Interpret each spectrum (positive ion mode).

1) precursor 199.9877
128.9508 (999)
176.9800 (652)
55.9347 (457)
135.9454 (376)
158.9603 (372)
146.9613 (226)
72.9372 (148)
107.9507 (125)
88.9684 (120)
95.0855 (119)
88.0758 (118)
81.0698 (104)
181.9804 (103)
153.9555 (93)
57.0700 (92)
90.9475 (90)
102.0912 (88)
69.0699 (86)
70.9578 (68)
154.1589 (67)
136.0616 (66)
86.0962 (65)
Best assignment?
Reads as inorganic or metal-containing ion. Confidence 0.80. Retention 68 s.

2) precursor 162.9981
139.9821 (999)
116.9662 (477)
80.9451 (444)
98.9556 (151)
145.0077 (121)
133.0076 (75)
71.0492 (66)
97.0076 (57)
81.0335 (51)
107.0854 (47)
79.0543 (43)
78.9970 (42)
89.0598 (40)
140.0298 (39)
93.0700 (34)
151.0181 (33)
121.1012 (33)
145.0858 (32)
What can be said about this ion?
Reads as inorganic or metal-containing ion. This scan alone may not settle the call. Confidence 0.78. Retention 69 s.

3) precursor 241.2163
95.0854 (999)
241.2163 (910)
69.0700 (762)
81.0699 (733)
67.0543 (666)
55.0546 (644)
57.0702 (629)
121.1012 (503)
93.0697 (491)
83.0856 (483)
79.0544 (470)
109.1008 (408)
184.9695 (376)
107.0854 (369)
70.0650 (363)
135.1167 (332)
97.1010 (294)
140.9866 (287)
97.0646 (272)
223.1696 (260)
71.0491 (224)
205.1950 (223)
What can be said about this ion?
Losses from the precursor: 2 H2O to 205.1950. Small ions: 109.1008 C8H13+, 97.1010 C7H13+, 97.0646 C6H9O+, 95.0854 C7H11+, 83.0856 C6H11+, 81.0699 C6H9+, 71.0491 C4H7O+, 69.0700 C5H9+, 67.0543 C5H7+, 57.0702 C4H9+, 55.0546 C4H7+. Retention 69 s.

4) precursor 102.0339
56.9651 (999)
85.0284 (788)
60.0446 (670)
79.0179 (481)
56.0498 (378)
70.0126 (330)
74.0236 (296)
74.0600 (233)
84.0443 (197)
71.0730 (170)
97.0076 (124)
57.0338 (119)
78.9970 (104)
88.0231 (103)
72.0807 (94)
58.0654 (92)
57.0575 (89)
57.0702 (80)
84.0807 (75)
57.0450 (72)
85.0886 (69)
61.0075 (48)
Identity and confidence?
Unassigned. Retention 70 s.

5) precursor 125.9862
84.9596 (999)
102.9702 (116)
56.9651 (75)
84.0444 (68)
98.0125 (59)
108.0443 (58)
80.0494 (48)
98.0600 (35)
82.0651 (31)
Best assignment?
Probably not a sample metabolite as such: calcium adduct ion, CaC3H4NO2+. Confidence 0.65. Retention 70 s.

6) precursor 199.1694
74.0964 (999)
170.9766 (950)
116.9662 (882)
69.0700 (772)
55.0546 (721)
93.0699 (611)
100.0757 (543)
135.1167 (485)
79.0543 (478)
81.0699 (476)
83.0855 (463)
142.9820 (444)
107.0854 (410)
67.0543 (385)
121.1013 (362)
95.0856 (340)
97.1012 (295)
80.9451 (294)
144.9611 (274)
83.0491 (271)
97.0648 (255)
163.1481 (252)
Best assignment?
Likely formula C12H22O2 ([M+H]+, ion C12H23O2+). Confidence 0.84. Retention 70 s.
Fragment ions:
  m/z 163.1481 C12H19+ (2 H2O lost)
  m/z 135.1167 C10H15+ (C2H8O2 lost)
  m/z 121.1013 C9H13+ (C3H10O2 lost)
  m/z 107.0854 C8H11+ (C4H12O2 lost)
  m/z 97.1012 C7H13+
  m/z 97.0648 C6H9O+
  m/z 95.0856 C7H11+
  m/z 93.0699 C7H9+
  m/z 83.0855 C6H11+
  m/z 83.0491 C5H7O+
  m/z 81.0699 C6H9+
  m/z 79.0543 C6H7+
  m/z 69.0700 C5H9+
  m/z 67.0543 C5H7+
  m/z 55.0546 C4H7+

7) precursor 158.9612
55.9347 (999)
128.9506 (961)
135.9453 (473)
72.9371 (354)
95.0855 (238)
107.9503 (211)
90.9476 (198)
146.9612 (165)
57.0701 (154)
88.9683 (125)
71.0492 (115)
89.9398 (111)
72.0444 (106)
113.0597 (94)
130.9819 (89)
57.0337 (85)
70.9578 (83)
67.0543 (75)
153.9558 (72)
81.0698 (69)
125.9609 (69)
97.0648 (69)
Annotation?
Reads as inorganic or metal-containing ion. Confidence 0.80. Retention 71 s.

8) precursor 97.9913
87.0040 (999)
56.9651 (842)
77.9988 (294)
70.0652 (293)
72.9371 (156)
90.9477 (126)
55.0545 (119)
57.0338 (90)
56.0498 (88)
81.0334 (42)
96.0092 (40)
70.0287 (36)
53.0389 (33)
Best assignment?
Probably not a sample metabolite as such: magnesium adduct ion, MgC2H4NS+. Confidence 0.91. Retention 71 s.

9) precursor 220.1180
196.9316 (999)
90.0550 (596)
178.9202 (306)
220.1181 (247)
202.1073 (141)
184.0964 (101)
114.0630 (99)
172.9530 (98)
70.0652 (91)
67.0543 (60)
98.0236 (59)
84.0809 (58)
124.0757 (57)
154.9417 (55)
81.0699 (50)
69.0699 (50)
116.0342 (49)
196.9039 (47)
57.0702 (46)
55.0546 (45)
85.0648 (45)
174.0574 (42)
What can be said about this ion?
[M+H]+ of C9H17NO5; best candidate, uncertain: pantothenic acid, CC(C)(CO)C(O)C(=O)NCCC(=O)O. Retention 71 s.

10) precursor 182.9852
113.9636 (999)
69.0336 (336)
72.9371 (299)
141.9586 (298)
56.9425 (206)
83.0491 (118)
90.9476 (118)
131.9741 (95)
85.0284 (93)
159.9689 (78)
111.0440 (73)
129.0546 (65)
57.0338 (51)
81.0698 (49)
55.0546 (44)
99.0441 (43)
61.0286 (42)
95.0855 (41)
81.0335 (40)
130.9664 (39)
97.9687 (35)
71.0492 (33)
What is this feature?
Reads as inorganic or metal-containing ion. Confidence 0.80. Retention 71 s.

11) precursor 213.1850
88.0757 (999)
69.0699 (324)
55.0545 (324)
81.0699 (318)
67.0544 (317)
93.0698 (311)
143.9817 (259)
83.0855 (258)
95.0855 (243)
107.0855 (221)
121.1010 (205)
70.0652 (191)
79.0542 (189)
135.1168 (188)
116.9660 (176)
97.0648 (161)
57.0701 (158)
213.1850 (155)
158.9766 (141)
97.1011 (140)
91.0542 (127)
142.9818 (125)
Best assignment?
Small ions: 97.1011 C7H13+, 97.0648 C6H9O+, 95.0855 C7H11+, 83.0855 C6H11+, 81.0699 C6H9+, 69.0699 C5H9+, 67.0544 C5H7+, 57.0701 C4H9+, 55.0545 C4H7+. Retention 72 s.

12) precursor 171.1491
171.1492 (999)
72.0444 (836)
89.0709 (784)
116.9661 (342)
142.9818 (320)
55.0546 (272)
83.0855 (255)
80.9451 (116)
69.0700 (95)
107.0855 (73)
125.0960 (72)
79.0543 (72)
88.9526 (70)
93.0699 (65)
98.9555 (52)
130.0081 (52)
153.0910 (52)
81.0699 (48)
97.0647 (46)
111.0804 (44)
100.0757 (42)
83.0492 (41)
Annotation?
Likely formula C9H18N2O ([M+H]+, ion C9H19N2O+). Confidence 0.82. Retention 74 s.
Fragment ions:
  m/z 171.1492 C9H19N2O+ precursor
  m/z 125.0960 C8H13O+ (CH6N2 lost)
  m/z 111.0804 C7H11O+ (C2H8N2 lost)
  m/z 107.0855 C8H11+ (CH8N2O lost)
  m/z 100.0757 C5H10NO+ (C4H9N lost)
  m/z 97.0647 C6H9O+ (C3H10N2 lost)
  m/z 93.0699 C7H9+ (C2H10N2O lost)
  m/z 89.0709 C3H9N2O+ (C6H10 lost)
  m/z 83.0855 C6H11+ (C3H8N2O lost)
  m/z 83.0492 C5H7O+ (C4H12N2 lost)
  m/z 81.0699 C6H9+ (C3H10N2O lost)
  m/z 79.0543 C6H7+ (C3H12N2O lost)
  m/z 72.0444 C3H6NO+ (C6H13N lost)
  m/z 69.0700 C5H9+
  m/z 55.0546 C4H7+
Ranked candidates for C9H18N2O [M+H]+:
  0.13 3-Cyclohexyl-1,1-dimethylurea, CN(C)C(=O)NC1CCCCC1
  0.87 something else

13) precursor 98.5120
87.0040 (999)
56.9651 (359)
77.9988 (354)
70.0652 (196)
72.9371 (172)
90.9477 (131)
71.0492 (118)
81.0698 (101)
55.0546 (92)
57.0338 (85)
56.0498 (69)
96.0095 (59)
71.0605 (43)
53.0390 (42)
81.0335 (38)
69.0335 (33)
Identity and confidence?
Not annotated. Retention 75 s.

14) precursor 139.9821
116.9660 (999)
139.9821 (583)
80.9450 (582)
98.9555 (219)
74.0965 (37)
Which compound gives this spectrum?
Reads as inorganic or metal-containing ion. Confidence 0.80. Retention 76 s.

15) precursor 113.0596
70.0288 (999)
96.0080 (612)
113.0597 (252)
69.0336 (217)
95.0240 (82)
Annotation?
Likely formula C6H8O2 ([M+H]+, ion C6H9O2+). Retention 76 s.

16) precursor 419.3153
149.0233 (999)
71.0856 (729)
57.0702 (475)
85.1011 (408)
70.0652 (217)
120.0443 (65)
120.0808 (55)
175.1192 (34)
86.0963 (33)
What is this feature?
Small ions: 120.0808 C8H10N+, 85.1011 C6H13+, 71.0856 C5H11+, 70.0652 C4H8N+, 57.0702 C4H9+. Often a marker: 70.0652 (proline immonium); isomers are possible. Retention 77 s.

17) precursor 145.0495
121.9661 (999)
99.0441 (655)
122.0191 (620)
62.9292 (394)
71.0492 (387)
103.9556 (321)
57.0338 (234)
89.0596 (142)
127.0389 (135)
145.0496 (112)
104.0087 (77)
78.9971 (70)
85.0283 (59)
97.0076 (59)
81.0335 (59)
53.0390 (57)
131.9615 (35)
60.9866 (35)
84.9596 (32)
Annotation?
The ion is C6H9O4+. Possibly formed in the source. Some main peaks are unassigned, so the spectrum may be mixed. Retention 77 s.

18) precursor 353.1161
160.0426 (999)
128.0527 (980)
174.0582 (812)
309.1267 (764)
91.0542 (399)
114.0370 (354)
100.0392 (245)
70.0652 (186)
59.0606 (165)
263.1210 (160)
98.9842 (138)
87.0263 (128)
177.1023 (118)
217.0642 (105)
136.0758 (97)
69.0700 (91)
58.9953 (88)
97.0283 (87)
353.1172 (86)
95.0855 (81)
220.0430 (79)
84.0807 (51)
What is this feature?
[M+H]+ of C16H20N2O5S; best candidate, uncertain: Benzylpenicilloic acid, CC1(C)SC(C(NC(=O)Cc2ccccc2)C(=O)O)NC1C(=O)O. Likely class: Carboxylic acids and derivatives. Confidence 0.69. Retention 77 s.
Fragment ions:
  m/z 353.1172 C16H21N2O5S+ precursor
  m/z 309.1267 C15H21N2O3S+ (CO2 lost)
  m/z 263.1210 C14H19N2OS+ (C2H2O4 lost)
  m/z 220.0430 C11H10NO2S+
  m/z 217.0642 C8H13N2O3S+
  m/z 177.1023 C10H13N2O+
  m/z 174.0582 C7H12NO2S+
  m/z 160.0426 C6H10NO2S+
  m/z 136.0758 C8H10NO+
  m/z 128.0527 C6H10NS+
  m/z 114.0370 C5H8NS+
  m/z 100.0392 C4H6NO2+
  m/z 97.0283 C5H5O2+
  m/z 95.0855 C7H11+
  m/z 91.0542 C7H7+
  m/z 87.0263 C4H7S+
  m/z 84.0807 C5H10N+
  m/z 70.0652 C4H8N+
  m/z 69.0700 C5H9+
  m/z 59.0606 C2H7N2+
  m/z 58.9953 C2H3S+
Ranked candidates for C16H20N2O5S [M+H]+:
  0.69 Benzylpenicilloic acid, CC1(C)SC(C(NC(=O)Cc2ccccc2)C(=O)O)NC1C(=O)O
  0.07 CC1(C)C(C(=O)O)N2C(=O)C(NC(=O)Cc3ccccc3)C2[SH]1O
  0.24 something else

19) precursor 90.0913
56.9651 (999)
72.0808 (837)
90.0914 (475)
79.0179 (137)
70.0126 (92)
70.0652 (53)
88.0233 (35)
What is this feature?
The ion is C4H12NO+. Retention 78 s.

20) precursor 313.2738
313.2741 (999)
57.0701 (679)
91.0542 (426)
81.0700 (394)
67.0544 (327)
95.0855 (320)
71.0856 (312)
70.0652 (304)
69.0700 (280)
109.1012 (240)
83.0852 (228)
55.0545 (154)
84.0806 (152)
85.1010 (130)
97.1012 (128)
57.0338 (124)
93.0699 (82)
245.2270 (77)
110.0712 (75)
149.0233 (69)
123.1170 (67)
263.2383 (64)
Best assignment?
Small ions: 123.1170 C9H15+, 110.0712 C5H8N3+, 109.1012 C8H13+, 97.1012 C7H13+, 95.0855 C7H11+, 93.0699 C7H9+, 91.0542 C7H7+, 85.1010 C6H13+, 84.0806 C5H10N+, 83.0852 C6H11+, 81.0700 C6H9+, 71.0856 C5H11+, 70.0652 C4H8N+, 69.0700 C5H9+, 67.0544 C5H7+, 57.0701 C4H9+, 57.0338 C3H5O+, 55.0545 C4H7+. Often a marker: 91.0542 (benzyl or tropylium), 84.0806 (lysine or pipecolate immonium), 70.0652 (proline immonium); isomers are possible. Retention 78 s.

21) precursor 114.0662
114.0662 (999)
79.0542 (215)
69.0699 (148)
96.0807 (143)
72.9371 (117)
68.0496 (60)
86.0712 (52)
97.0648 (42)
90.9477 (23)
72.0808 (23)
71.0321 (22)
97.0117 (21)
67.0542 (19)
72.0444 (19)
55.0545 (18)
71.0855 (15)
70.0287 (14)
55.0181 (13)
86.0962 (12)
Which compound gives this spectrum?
The ion is C4H8N3O+. Retention 79 s.

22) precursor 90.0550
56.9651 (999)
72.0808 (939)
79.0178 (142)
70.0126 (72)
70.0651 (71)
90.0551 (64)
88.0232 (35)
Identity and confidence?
The ion is C3H8NO2+. Some main peaks are unassigned, so the spectrum may be mixed. Retention 79 s.

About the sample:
Organism: Mus musculus
Mass spectrometer: Q Exactive
Preparation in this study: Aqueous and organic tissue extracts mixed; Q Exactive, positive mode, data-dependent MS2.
Extract: aqueous and organic extracts mixed
Method: Q Exactive, positive mode, ddMS2
Material: oesophagus tissue
Data set: Mice GIMap Oesophagus Positive
